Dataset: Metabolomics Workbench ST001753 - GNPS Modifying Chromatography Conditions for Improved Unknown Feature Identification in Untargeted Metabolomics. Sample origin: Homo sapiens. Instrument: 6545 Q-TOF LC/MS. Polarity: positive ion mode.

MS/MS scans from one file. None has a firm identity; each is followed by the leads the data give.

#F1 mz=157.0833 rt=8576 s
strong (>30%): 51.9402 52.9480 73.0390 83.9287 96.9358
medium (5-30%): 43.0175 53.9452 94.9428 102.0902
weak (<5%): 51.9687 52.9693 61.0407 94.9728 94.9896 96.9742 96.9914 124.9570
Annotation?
Reads as inorganic or metal-containing ion.

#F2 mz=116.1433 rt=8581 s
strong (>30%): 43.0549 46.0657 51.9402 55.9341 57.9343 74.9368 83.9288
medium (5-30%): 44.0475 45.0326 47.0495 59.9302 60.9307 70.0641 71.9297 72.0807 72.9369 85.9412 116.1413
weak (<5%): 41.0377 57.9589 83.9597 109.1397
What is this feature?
Peaks explained: 46.0657 C2H8N+, 43.0549 C3H7+. C7H18N+; most likely C7H17N as [M+H]+. No structure assigned. Some main peaks are unassigned, so the spectrum may be mixed.

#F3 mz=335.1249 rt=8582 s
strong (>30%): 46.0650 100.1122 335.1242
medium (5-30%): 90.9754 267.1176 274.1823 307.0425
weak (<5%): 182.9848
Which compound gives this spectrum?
Small ions: 100.1122 C6H14N+, 46.0650 C2H8N+.
